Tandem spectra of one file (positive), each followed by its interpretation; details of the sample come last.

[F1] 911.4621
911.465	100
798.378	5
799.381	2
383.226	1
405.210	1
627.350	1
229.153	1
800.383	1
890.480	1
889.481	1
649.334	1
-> Ion formula probably C46H64N8NaO10+. Estimated probability 0.66. RT = 308 s.
Candidates for C46H64N8O10 [M+Na]+, with the chance of each: CCC(C)C(NC(=O)C1CCCN1C(=O)CNC(=O)C1CCCN1C(=O)C(Cc1ccccc1)NC(=O)C1CCCN1C(=O)C(Cc1ccc(O)cc1)NC(=O)C(N)C(C)C)C(=O)O: 0.28; CC(C)CC(NC(=O)C1CCCN1C(=O)CNC(=O)C1CCCN1C(=O)C(Cc1ccccc1)NC(=O)C1CCCN1C(=O)C(Cc1ccc(O)cc1)NC(=O)C(N)C(C)C)C(=O)O (in silico): 0.04; other: 0.68

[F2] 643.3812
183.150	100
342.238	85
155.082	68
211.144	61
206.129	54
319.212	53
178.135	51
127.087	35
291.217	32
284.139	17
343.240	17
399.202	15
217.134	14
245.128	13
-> Tentatively CCC(C)C(NC(=O)C1CCCN1C(=O)C(Cc1ccccc1)NC(=O)C1CCCN1C(=O)CN)C(=O)NC(CC(C)C)C(=O)O or a related isomer (C33H50N6O7, [M+H]+). Class: Polypeptides. Estimated probability 0.51. RT = 314 s.
Fragment ions: 127.087 C6H11N2O+; 155.082 C7H11N2O2+; 178.135 C10H16N3+; 183.150 C10H19N2O+; 206.129 C11H16N3O+; 211.144 C11H19N2O2+; 217.134 C13H17N2O+
Candidates for C33H50N6O7 [M+H]+, with the chance of each: CCC(C)C(NC(=O)C(NC(=O)C1CCCN1C(=O)C(Cc1ccccc1)NC(=O)C1CCCN1C(=O)CN)C(C)CC)C(=O)O: 0.09; CCC(C)C(NC(=O)C1CCCN1C(=O)C(Cc1ccccc1)NC(=O)C1CCCN1C(=O)CN)C(=O)NC(CC(C)C)C(=O)O: 0.03; other: 0.88

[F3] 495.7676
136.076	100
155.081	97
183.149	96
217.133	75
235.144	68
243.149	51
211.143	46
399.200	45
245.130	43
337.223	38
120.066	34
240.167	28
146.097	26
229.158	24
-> Low-mass fragments fit 146.097 C10H12N+, 120.066 C4H10NO3+. No formula scored well. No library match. RT = 300 s

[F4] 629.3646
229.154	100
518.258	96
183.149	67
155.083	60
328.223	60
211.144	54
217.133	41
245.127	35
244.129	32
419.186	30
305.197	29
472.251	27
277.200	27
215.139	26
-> Tentatively CCC(C)C(NC(=O)C1CCCN1C(=O)C(Cc1ccccc1)NC(=O)C1CCCN1C(=O)CN)C(=O)NC(C(=O)O)C(C)C or a related isomer (C32H48N6O7, [M+H]+). Class: Polypeptides. A better scan would help confirm this. Estimated probability 0.51. RT = 301 s.
Fragment ions: 155.083 C7H11N2O2+; 183.149 C10H19N2O+; 211.144 C11H19N2O2+; 215.139 C10H19N2O3+; 229.154 C11H21N2O3+; 419.186 C21H27N2O7+; 518.258 C25H36N5O7+
Candidates for C32H48N6O7 [M+H]+, with the chance of each: CCC(C)C(NC(=O)C1CCCN1C(=O)C(Cc1ccccc1)NC(=O)C1CCCN1C(=O)CN)C(=O)NC(C(=O)O)C(C)C: 0.37; CC(C)CC(NC(=O)C1CCCN1C(=O)C(Cc1ccccc1)NC(=O)C1CCCN1C(=O)CN)C(=O)NC(C(=O)O)C(C)C (in silico): 0.06; other: 0.57

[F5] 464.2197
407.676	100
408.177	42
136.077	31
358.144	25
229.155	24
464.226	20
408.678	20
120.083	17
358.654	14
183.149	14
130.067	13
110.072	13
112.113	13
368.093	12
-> Low-mass fragments fit 112.113 C7H14N+. No formula scored well. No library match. RT = 312 s

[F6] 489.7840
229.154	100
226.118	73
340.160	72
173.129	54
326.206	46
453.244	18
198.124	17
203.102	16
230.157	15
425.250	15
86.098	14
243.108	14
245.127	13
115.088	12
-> Low-mass fragments fit 115.088 C5H11N2O+, 86.098 C5H12N+. No formula scored well. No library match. RT = 291 s

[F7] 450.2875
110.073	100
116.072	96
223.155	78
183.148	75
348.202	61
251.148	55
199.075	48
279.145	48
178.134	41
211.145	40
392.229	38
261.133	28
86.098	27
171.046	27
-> Low-mass fragments fit 116.072 C5H10NO2+, 86.098 C5H12N+. Often a marker: 86.098 (leucine or isoleucine immonium); isomers are possible. No formula scored well. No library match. RT = 305 s

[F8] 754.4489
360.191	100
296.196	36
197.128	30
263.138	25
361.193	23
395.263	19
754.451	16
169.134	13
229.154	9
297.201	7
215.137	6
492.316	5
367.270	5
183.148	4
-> Likely formula C39H59N7O8 ([M+H]+, ion C39H60N7O8+). Class: Polypeptides. Estimated probability 0.88. RT = 303 s.
Fragment ions: 169.134 C9H17N2O+; 197.128 C10H17N2O2+; 229.154 C11H21N2O3+; 754.451 C39H60N7O8+ precursor
Candidates for C39H59N7O8 [M+H]+, with the chance of each: CC(C)C(N)C(=O)N1CCCC1C(=O)NC(C(=O)NC(C(=O)N1CCCC1C(=O)N1CCCC1C(=O)NC(Cc1ccccc1)C(=O)O)C(C)C)C(C)C (in silico): 0.12; other: 0.88

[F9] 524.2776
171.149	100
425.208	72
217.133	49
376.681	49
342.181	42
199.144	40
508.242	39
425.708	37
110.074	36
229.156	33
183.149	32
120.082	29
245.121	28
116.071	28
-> Low-mass fragments fit 116.071 C5H10NO2+. No formula scored well. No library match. RT = 297 s

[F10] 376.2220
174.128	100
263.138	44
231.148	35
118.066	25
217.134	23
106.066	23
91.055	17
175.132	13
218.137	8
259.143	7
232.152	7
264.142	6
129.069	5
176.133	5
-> Ion formula probably C20H30N3O4+. Class: Carboxylic acids and derivatives. Estimated probability 0.88. RT = 315 s.
Fragment ions: 91.055 C7H7+; 106.066 C7H8N+; 118.066 C8H8N+; 129.069 C10H9+; 174.128 C12H16N+; 217.134 C13H17N2O+; 259.143 C15H19N2O2+; 263.138 C14H19N2O3+

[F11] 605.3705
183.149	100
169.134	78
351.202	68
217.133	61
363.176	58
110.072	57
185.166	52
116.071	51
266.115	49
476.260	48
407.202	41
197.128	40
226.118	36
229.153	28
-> Low-mass fragments fit 116.071 C5H10NO2+. No formula scored well. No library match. RT = 301 s

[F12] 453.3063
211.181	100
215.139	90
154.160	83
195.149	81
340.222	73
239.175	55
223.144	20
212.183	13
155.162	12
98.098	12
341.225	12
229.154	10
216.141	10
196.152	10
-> Likely formula C23H40N4O5 ([M+H]+, ion C23H41N4O5+). Estimated probability 0.76. RT = 283 s.
Fragment ions: 98.098 C6H12N+; 154.160 C10H20N+; 195.149 C11H19N2O+; 211.181 C12H23N2O+; 215.139 C10H19N2O3+; 223.144 C12H19N2O2+; 229.154 C11H21N2O3+; 239.175 C13H23N2O2+; 340.222 C17H30N3O4+

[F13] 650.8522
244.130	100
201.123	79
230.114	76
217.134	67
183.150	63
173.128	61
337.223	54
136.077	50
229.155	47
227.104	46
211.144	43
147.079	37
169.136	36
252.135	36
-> Low-mass fragments fit 169.136 C9H17N2O+. No formula scored well. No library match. RT = 314 s

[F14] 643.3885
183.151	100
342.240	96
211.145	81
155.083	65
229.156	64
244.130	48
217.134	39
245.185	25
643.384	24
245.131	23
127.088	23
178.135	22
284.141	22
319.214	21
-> Tentatively CCC(C)C(NC(=O)C1CCCN1C(=O)C(Cc1ccccc1)NC(=O)C1CCCN1C(=O)CN)C(=O)NC(CC(C)C)C(=O)O or a related isomer (C33H50N6O7, [M+H]+). Class: Polypeptides. Estimated probability 0.51. RT = 313 s.
Fragment ions: 127.088 C6H11N2O+; 155.083 C7H11N2O2+; 178.135 C10H16N3+; 183.151 C10H19N2O+; 211.145 C11H19N2O2+; 217.134 C13H17N2O+; 229.156 C11H21N2O3+; 244.130 C10H18N3O4+; 245.185 C12H25N2O3+; 643.384 C33H51N6O7+ precursor
Candidates for C33H50N6O7 [M+H]+, with the chance of each: CCC(C)C(NC(=O)C(NC(=O)C1CCCN1C(=O)C(Cc1ccccc1)NC(=O)C1CCCN1C(=O)CN)C(C)CC)C(=O)O: 0.09; CCC(C)C(NC(=O)C1CCCN1C(=O)C(Cc1ccccc1)NC(=O)C1CCCN1C(=O)CN)C(=O)NC(CC(C)C)C(=O)O: 0.03; other: 0.88

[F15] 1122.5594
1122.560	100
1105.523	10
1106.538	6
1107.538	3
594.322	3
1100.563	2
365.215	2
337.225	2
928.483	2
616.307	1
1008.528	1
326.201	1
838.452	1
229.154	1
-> The ion is C55H77N11NaO13+. Class: Carboxylic acids and derivatives. Another ion of the same compound would help confirm this. Estimated probability 0.94. RT = 298 s.
Fragment ions: 1106.538 C54H73N11NaO13+ (loss of CH4); 1122.560 C55H77N11NaO13+ precursor

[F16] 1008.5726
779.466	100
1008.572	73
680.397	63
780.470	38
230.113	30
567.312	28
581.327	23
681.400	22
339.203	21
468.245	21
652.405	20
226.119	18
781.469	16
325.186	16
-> Tentatively CCC(C)C(NC(=O)C(CCC(=O)O)NC(=O)C(CC(C)C)NC(=O)C(CCC(N)=O)NC(=O)C1CCCN1C(=O)C(N)C(C)C)C(=O)NC(C(=O)N1CCCC1C(=O)NC(CC(N)=O)C(=O)O)C(C)C or a related isomer (C46H77N11O14, [M+H]+). Estimated probability 0.62. RT = 282 s.
Candidates for C46H77N11O14 [M+H]+, with the chance of each: CCC(C)C(NC(=O)C(CCC(=O)O)NC(=O)C(CC(C)C)NC(=O)C(CCC(N)=O)NC(=O)C1CCCN1C(=O)C(N)C(C)C)C(=O)NC(C(=O)N1CCCC1C(=O)NC(CC(N)=O)C(=O)O)C(C)C: 0.62; other: 0.38

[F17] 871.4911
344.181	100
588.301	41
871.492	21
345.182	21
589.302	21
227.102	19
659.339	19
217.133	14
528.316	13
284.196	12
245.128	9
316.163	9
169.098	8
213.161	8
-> Likely formula C43H66N8O11 ([M+H]+, ion C43H67N8O11+). Estimated probability 0.74. RT = 305 s.
Fragment ions: 169.098 C8H13N2O2+; 213.161 C11H21N2O2+; 871.492 C43H67N8O11+ precursor

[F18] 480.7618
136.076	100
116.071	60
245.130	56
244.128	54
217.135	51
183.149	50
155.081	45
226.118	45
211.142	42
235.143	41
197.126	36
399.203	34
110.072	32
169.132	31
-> Low-mass fragments fit 116.071 C5H10NO2+. No formula scored well. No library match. RT = 306 s

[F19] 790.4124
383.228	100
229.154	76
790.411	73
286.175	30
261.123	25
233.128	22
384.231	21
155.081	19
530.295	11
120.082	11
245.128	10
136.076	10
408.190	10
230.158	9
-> Likely CCC(C)C(NC(=O)C1CCCN1C(=O)CNC(=O)C1CCCN1C(=O)C(Cc1ccccc1)NC(=O)C1CCCN1C(=O)C(N)Cc1ccc(O)cc1)C(=O)O or a close isomer (C41H55N7O9, [M+H]+). Estimated probability 0.72. RT = 300 s.
Fragment ions: 120.082 C8H10N+; 136.076 C8H10NO+; 155.081 C7H11N2O2+; 229.154 C11H21N2O3+; 245.128 C14H17N2O2+; 790.411 C41H56N7O9+ precursor
Candidates for C41H55N7O9 [M+H]+, with the chance of each: CCC(C)C(NC(=O)C1CCCN1C(=O)CNC(=O)C1CCCN1C(=O)C(Cc1ccccc1)NC(=O)C1CCCN1C(=O)C(N)Cc1ccc(O)cc1)C(=O)O: 0.72; other: 0.28

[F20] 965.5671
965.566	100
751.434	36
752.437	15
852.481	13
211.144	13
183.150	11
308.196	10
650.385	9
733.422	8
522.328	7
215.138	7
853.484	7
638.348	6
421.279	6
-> Likely formula C45H76N10O13 ([M+H]+, ion C45H77N10O13+). Class: Polypeptides. Estimated probability 0.85. RT = 274 s.
Fragment ions: 183.150 C10H19N2O+; 965.566 C45H77N10O13+ precursor
Candidates for C45H76N10O13 [M+H]+, with the chance of each: CCC(C)C(N)C(=O)N1CCCC1C(=O)N1CCCC1C(=O)NC(CC(C)C)C(=O)NC(C(=O)NC(CCC(N)=O)C(=O)NC(C(=O)N1CCCC1C(=O)NC(C(=O)O)C(C)C)C(C)O)C(C)O: 0.51; other: 0.49

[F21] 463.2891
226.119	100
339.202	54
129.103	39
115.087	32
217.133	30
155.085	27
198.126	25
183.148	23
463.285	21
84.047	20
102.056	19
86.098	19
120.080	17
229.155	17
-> Low-mass fragments fit 115.087 C5H11N2O+, 102.056 C4H8NO2+, 86.098 C5H12N+, 84.047 C4H6NO+. Often a marker: 86.098 (leucine or isoleucine immonium), 84.047 (glutamate or glutamine fragment); isomers are possible. No formula scored well. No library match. RT = 276 s

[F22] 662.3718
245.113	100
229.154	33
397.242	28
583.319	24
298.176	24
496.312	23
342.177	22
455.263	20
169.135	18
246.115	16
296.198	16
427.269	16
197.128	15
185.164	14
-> No formula scored well. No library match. RT = 318 s

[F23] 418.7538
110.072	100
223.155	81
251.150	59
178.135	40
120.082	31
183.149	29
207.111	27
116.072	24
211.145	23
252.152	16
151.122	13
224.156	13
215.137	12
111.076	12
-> Low-mass fragments fit 120.082 C8H10N+, 116.072 C5H10NO2+. Often a marker: 120.082 (phenylalanine immonium); isomers are possible. No formula scored well. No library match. RT = 316 s

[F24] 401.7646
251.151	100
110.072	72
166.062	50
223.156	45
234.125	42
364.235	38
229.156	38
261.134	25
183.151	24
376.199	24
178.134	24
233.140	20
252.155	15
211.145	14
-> No formula scored well. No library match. RT = 313 s

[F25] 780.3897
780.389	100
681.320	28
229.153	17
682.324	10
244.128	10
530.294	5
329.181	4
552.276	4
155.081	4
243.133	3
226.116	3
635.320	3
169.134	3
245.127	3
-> Likely formula C37H55N7O10 ([M+Na]+, ion C37H55N7NaO10+). A better scan would help confirm this. Estimated probability 0.79. RT = 285 s.
Fragment ions: 169.134 C9H17N2O+; 780.389 C37H55N7NaO10+ precursor

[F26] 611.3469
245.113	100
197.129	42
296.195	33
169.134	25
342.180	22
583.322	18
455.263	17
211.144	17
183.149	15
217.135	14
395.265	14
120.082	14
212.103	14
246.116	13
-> Losses from the precursor: C2H4 to 583.322. No formula scored well. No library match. RT = 318 s

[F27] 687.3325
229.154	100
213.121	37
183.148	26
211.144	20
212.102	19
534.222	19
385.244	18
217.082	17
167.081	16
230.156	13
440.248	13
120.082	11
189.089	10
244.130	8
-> No formula scored well. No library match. RT = 298 s

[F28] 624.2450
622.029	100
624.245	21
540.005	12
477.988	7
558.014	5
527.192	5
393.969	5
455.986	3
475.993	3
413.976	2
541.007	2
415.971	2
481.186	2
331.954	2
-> The ion is C29H39N5NaO7S+. Another ion of the same compound would help confirm this. Some main peaks are unassigned, so the spectrum may be mixed. RT = 302 s

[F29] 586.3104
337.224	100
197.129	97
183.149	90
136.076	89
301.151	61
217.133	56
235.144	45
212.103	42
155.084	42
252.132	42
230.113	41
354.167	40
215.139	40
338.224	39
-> No formula scored well. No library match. RT = 301 s

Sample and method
MS platform: maxis
Preparation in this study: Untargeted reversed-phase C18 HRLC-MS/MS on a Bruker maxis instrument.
Medium: CA-MHB
Run type: medium control
Study: UCSD U01 iARM Preliminary Metabolomics Untargeted RP-C18
Keywords: UCSD U01
